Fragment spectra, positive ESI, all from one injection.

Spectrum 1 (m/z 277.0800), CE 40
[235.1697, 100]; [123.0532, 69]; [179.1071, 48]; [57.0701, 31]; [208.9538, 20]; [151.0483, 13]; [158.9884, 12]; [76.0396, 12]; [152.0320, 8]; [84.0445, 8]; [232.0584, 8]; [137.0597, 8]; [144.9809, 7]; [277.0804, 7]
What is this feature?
The ion is C11H14N2NaO5+. This scan alone may not settle the call. Some main peaks are unassigned, so the spectrum may be mixed.

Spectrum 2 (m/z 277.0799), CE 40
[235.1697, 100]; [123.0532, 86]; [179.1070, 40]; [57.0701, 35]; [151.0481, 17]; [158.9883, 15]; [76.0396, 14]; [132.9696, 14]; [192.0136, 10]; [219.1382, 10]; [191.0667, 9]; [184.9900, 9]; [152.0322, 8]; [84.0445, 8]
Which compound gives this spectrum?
The ion is C11H14N2NaO5+. This scan alone may not settle the call. Some main peaks are unassigned, so the spectrum may be mixed.

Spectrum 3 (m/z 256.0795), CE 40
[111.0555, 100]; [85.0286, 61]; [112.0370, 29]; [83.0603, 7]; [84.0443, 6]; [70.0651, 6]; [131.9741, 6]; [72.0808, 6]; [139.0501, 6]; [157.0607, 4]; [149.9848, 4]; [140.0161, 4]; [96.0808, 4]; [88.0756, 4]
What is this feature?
Ion formula probably C9H15NNaO6+. This ion alone may not settle the call.

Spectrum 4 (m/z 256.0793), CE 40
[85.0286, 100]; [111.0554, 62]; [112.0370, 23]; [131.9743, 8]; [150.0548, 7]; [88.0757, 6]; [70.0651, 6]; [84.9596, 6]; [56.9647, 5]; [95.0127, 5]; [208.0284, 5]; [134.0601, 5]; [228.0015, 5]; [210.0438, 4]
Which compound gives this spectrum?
C9H15NNaO6+; most likely C9H15NO6 as [M+Na]+. No structure assigned. This ion alone may not settle the call. Estimated probability 0.85.
Peaks: 70.0651: C4H8N+; 85.0286: C4H5O2+; 88.0757: C4H10NO+; 95.0127: C5H3O2+; 112.0370: C3H7NNaO2+; 134.0601: C8H8NO+; 150.0548: C8H8NO2+

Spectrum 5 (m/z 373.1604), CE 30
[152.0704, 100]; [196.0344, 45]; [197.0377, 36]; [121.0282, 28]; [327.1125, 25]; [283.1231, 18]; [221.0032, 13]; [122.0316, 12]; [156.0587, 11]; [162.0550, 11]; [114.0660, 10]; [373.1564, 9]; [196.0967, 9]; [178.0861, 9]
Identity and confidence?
Low-mass fragments fit 152.0704 C8H10NO2+, 121.0282 C7H5O2+, 114.0660 C4H8N3O+.

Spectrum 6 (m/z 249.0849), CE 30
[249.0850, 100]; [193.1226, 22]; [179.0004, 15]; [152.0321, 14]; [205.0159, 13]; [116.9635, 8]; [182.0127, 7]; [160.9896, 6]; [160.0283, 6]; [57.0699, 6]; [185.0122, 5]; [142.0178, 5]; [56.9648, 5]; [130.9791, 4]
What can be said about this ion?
Low-mass fragments fit 57.0699 C4H9+.

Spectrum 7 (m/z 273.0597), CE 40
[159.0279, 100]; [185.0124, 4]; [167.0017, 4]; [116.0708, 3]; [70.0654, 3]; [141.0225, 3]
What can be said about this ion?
C10H10N4NaO4+; most likely C10H10N4O4 as [M+Na]+. No structure assigned. Estimated probability 0.75.
Candidates for C10H10N4O4 [M+Na]+, with the chance of each: O=c1[nH]cnc2c1ncn2C1OC(CO)C2OC21 (0.10); O=c1[nH]cnc2c1ncn2C1OC(CO)=CC1O (0.04); O=c1[nH]cnc2c1ncn2C1C=C(O)C(CO)O1 (in silico) (0.03); something else (0.83)
Peaks: 159.0279: C5H4N4NaO+

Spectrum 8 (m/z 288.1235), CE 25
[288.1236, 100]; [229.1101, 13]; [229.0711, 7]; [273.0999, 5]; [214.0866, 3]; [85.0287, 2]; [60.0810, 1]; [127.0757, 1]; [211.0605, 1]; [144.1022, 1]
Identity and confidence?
The ion is C16H18NO4+. This scan alone may not settle the call. Estimated probability 0.98.
Peaks: 60.0810: C3H10N+; 85.0287: C4H5O2+; 127.0757: C7H11O2+; 214.0866: C13H12NO2+ (loss of C3H6O2); 229.1101: C14H15NO2+•; 273.0999: C15H15NO4+•; 288.1236: precursor

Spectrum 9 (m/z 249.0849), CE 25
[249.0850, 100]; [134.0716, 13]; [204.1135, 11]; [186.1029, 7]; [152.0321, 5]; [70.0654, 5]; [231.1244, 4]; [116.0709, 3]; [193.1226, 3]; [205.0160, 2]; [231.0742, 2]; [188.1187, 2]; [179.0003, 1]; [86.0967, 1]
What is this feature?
Precursor loses H2O to 231.0742. Low-mass fragments fit 116.0709 C5H10NO2+, 86.0967 C5H12N+, 70.0654 C4H8N+.

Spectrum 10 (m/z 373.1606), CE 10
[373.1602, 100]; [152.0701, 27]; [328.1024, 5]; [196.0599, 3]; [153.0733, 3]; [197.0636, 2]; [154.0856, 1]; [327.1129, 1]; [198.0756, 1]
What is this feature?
Ion formula probably C16H25N2O8+. Estimated probability 0.62.
Peaks: 152.0701: C8H10NO2+; 196.0599: C9H10NO4+; 328.1024: C14H18NO8+ (loss of C2H7N); 373.1602: precursor

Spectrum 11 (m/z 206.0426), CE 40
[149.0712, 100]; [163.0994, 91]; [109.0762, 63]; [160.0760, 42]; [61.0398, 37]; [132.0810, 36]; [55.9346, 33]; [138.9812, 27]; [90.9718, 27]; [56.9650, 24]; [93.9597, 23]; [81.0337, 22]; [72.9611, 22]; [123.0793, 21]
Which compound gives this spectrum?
Low-mass fragments fit 81.0337 C5H5O+.

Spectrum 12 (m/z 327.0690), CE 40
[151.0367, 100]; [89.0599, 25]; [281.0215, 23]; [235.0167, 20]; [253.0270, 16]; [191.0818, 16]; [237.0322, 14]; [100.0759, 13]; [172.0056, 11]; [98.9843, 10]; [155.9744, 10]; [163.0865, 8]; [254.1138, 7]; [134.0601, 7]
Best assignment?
C12H16NaO9+; most likely C12H16O9 as [M+Na]+. No structure assigned. Estimated probability 0.84.
Peaks: 89.0599: C4H9O2+; 151.0367: C6H8NaO3+

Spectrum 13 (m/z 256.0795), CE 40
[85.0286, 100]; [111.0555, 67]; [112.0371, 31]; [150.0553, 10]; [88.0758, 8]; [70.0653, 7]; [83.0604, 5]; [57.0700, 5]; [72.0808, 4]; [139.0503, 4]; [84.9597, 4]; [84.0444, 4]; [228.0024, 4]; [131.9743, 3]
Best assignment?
C9H15NNaO6+; most likely C9H15NO6 as [M+Na]+. No structure assigned. This ion alone may not settle the call. Estimated probability 0.85.
Peaks: 57.0700: C4H9+; 70.0653: C4H8N+; 72.0808: C4H10N+; 84.0444: C4H6NO+; 85.0286: C4H5O2+; 88.0758: C4H10NO+; 112.0371: C3H7NNaO2+; 150.0553: C8H8NO2+

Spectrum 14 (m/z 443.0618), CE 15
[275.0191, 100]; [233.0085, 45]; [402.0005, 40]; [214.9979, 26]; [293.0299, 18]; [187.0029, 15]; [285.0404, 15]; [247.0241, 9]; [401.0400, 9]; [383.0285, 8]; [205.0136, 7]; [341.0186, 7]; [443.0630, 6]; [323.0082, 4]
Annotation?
Ion formula probably C21H15O11+. Estimated probability 0.88.
Peaks: 247.0241: C12H7O6+; 275.0191: C13H7O7+; 285.0404: C15H9O6+; 293.0299: C13H9O8+; 443.0630: precursor

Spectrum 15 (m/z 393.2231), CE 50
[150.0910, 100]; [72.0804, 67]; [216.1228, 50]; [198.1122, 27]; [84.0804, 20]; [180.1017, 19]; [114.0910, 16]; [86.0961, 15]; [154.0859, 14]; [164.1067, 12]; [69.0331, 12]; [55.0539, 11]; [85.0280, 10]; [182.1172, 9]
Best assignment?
Ion formula probably C17H33N2O8+. Estimated probability 0.65.
Peaks: 55.0539: C4H7+; 69.0331: C4H5O+; 72.0804: C4H10N+; 84.0804: C5H10N+; 85.0280: C4H5O2+; 86.0961: C5H12N+; 114.0910: C6H12NO+; 150.0910: C9H12NO+; 154.0859: C8H12NO2+; 164.1067: C10H14NO+; 180.1017: C10H14NO2+; 182.1172: C10H16NO2+; 198.1122: C10H16NO3+; 216.1228: C10H18NO4+

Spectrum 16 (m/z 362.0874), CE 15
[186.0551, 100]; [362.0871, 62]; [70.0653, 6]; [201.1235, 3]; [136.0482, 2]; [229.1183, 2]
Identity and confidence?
Ion formula probably C17H16NO8+. Estimated probability 0.56.
Peaks: 70.0653: C4H8N+; 186.0551: C11H8NO2+; 362.0871: precursor

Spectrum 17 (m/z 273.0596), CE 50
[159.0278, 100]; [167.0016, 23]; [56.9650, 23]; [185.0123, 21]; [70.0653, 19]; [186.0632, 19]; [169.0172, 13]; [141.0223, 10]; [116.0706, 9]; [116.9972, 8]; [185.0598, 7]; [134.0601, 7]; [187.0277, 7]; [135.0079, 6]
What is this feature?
C10H10N4NaO4+; most likely C10H10N4O4 as [M+Na]+. No structure assigned. This scan alone may not settle the call. Estimated probability 0.90.
Candidates for C10H10N4O4 [M+Na]+, with the chance of each: O=c1[nH]cnc2c1ncn2C1OC(CO)=CC1O (0.10); O=c1[nH]cnc2c1ncn2C1OC(CO)C2OC21 (0.06); 3-hydroxy-5-(6-oxo-1H-purin-9-yl)oxolane-2-carbaldehyde, O=CC1OC(n2cnc3c(O)ncnc32)CC1O (in silico) (0.03); something else (0.81)
Peaks: 70.0653: C4H8N+; 134.0601: C8H8NO+; 159.0278: C5H4N4NaO+; 186.0632: C8H9N3NaO+ (loss of C2HNO3)

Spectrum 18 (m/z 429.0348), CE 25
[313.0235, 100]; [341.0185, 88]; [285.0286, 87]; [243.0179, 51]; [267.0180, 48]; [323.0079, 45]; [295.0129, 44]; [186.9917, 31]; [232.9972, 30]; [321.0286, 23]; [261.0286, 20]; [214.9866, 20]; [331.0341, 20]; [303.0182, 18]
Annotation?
Reads as metal adduct ion. Estimated probability 0.78.

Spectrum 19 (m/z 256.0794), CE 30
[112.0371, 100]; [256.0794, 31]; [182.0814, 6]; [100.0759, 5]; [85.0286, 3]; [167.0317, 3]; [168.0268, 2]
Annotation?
C9H15NNaO6+; most likely C9H15NO6 as [M+Na]+. No structure assigned. This ion alone may not settle the call. Estimated probability 0.85.
Peaks: 100.0759: C5H10NO+; 112.0371: C3H7NNaO2+; 182.0814: C9H12NO3+ (loss of H3NaO3); 256.0794: precursor

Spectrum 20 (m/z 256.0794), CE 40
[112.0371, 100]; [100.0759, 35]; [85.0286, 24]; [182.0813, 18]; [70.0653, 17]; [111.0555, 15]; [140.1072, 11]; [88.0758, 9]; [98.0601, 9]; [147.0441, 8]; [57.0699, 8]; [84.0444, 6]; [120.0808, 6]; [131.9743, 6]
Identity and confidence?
C9H15NNaO6+; most likely C9H15NO6 as [M+Na]+. No structure assigned. This ion alone may not settle the call. Estimated probability 0.85.
Peaks: 57.0699: C4H9+; 70.0653: C4H8N+; 84.0444: C4H6NO+; 85.0286: C4H5O2+; 88.0758: C4H10NO+; 98.0601: C5H8NO+; 100.0759: C5H10NO+; 112.0371: C3H7NNaO2+; 120.0808: C8H10N+; 182.0813: C9H12NO3+ (loss of H3NaO3)

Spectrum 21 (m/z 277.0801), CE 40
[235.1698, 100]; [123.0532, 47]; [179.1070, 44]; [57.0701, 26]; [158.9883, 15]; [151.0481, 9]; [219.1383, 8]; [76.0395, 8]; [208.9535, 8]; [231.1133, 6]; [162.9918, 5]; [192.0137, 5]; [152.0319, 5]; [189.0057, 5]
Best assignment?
The ion is C11H14N2NaO5+. This scan alone may not settle the call. Some main peaks are unassigned, so the spectrum may be mixed.

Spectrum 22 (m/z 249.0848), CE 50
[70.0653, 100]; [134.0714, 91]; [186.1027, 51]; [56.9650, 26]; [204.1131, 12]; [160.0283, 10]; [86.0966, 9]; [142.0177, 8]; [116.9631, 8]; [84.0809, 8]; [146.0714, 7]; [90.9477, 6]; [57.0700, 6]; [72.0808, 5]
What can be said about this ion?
Ion formula probably C10H14N2NaO4+. Estimated probability 0.56.
Peaks: 57.0700: C4H9+; 70.0653: C4H8N+; 72.0808: C4H10N+; 84.0809: C5H10N+; 86.0966: C5H12N+

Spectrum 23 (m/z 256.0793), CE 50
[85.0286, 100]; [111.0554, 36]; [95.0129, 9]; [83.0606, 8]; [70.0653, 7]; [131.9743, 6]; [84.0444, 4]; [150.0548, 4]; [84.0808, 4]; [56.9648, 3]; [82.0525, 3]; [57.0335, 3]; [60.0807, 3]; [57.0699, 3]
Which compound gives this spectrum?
C9H15NNaO6+; most likely C9H15NO6 as [M+Na]+. No structure assigned. This ion alone may not settle the call. Estimated probability 0.85.
Peaks: 70.0653: C4H8N+; 84.0444: C4H6NO+; 85.0286: C4H5O2+; 95.0129: C5H3O2+; 150.0548: C8H8NO2+

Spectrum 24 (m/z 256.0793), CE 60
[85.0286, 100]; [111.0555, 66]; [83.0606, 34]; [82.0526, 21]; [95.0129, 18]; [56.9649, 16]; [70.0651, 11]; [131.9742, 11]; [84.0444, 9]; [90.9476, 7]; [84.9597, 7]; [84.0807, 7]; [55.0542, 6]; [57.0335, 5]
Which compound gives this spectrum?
Ion formula probably C9H15NNaO6+. This ion alone may not settle the call. Some main peaks are unassigned, so the spectrum may be mixed.

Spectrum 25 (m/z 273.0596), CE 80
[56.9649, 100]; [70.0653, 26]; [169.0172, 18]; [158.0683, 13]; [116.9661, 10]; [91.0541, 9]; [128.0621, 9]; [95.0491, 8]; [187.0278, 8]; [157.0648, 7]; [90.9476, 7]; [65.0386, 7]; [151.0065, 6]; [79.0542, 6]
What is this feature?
The ion is C10H10N4NaO4+. This scan alone may not settle the call. Some main peaks are unassigned, so the spectrum may be mixed.

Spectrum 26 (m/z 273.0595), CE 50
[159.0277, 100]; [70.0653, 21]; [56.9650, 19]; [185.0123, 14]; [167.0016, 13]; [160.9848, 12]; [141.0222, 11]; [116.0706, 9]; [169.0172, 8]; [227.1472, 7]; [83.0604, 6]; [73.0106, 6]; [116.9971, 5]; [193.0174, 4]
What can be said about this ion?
C10H10N4NaO4+; most likely C10H10N4O4 as [M+Na]+. No structure assigned. This ion alone may not settle the call. Estimated probability 0.87.
Peaks: 70.0653: C4H8N+; 83.0604: C4H7N2+; 159.0277: C5H4N4NaO+

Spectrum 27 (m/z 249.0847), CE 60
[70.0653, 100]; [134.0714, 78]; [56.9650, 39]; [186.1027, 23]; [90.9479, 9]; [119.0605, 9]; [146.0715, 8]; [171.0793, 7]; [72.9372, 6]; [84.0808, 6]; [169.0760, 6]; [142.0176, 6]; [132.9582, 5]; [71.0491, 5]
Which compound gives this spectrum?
Ion formula probably C10H14N2NaO4+. Estimated probability 0.56.
Peaks: 70.0653: C4H8N+; 71.0491: C4H7O+; 84.0808: C5H10N+; 119.0605: C7H7N2+

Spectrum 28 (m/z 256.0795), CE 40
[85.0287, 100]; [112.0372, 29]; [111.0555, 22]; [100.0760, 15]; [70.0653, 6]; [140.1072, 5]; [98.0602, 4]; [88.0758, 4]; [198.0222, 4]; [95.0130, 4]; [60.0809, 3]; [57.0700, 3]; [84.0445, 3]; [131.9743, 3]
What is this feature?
C9H15NNaO6+; most likely C9H15NO6 as [M+Na]+. No structure assigned. This ion alone may not settle the call. Estimated probability 0.85.
Peaks: 70.0653: C4H8N+; 85.0287: C4H5O2+; 98.0602: C5H8NO+; 100.0760: C5H10NO+; 112.0372: C3H7NNaO2+

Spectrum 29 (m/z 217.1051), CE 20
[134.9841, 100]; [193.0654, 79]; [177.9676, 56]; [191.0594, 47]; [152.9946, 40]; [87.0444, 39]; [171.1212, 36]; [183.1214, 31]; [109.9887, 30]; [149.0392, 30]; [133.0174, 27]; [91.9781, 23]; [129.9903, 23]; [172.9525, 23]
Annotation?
Unassigned.

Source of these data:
Organism listed for the study: Homo sapiens
Title: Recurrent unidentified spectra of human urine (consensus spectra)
